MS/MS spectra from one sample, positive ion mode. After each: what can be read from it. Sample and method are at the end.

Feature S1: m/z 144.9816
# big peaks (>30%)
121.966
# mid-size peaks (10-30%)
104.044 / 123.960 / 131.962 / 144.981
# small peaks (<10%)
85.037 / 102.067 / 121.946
Best ion formula, uncertain: C2H7ClO3P+. A better scan would help confirm this. Some main peaks are unassigned, so the spectrum may be mixed. RT 9.2 min.

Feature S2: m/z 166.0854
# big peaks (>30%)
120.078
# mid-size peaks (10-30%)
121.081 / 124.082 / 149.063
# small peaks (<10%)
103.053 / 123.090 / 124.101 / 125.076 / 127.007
Best ion formula, uncertain: C9H12NO2+. A better scan would help confirm this. RT 9.4 min.

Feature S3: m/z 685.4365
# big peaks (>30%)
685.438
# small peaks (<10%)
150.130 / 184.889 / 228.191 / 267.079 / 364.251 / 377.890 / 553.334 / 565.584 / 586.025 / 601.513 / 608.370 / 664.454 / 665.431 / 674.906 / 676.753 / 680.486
Best ion formula, uncertain: C42H63NaO4P+. A better scan would help confirm this. RT 9.5 min.

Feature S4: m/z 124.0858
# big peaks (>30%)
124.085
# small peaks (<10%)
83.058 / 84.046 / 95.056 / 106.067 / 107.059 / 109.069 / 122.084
The ion is C6H10N3+. A better scan would help confirm this. RT 9.5 min.

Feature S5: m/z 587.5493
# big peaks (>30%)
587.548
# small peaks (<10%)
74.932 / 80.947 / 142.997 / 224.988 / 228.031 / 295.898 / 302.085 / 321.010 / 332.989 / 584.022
Best ion formula, uncertain: C36H72N2NaO2+. This ion alone may not settle the call. RT 9.5 min.

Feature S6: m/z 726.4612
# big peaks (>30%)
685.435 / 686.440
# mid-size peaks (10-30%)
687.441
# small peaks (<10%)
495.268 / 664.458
Best ion formula, uncertain: C44H66NNaO4P+. This ion alone may not settle the call. Confidence 0.55. RT 9.6 min.

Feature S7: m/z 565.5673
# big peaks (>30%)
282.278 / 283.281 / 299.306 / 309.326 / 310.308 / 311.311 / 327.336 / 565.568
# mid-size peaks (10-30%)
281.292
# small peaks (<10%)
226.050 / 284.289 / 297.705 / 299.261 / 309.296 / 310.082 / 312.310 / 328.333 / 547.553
Likely N-[2-(hexadecanoylamino)ethyl]octadecanamide, CCCCCCCCCCCCCCCCCC(=O)NCCNC(=O)CCCCCCCCCCCCCCC or a close isomer (C36H72N2O2, [M+H]+). Confidence 0.71. RT 9.6 min.
Annotated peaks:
565.568: precursor
547.553: C36H71N2O+
327.336: C20H43N2O+
310.308: C20H40NO+
309.326: C20H41N2+
299.306: C18H39N2O+
282.278: C18H36NO+
281.292: C18H37N2+
Chance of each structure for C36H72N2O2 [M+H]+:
71% N-[2-(hexadecanoylamino)ethyl]octadecanamide, CCCCCCCCCCCCCCCCCC(=O)NCCNC(=O)CCCCCCCCCCCCCCC
29% none of these

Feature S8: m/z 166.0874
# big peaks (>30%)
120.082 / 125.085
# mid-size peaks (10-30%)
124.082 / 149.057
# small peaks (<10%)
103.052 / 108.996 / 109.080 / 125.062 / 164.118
Best ion formula, uncertain: C9H12NO2+. A better scan would help confirm this. Confidence 0.73. RT 9.8 min.
Annotated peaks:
120.082: C8H10N+
Chance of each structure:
21% Cinnamic acid, O=C(O)C=Cc1ccccc1 as [M+NH4]+
7% Phenylalanine, NC(Cc1ccccc1)C(=O)O as [M+H]+
72% none of these

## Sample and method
MS platform: maXis
Run type: blank
Method: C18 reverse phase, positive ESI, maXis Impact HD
Project: HMP cultures full set
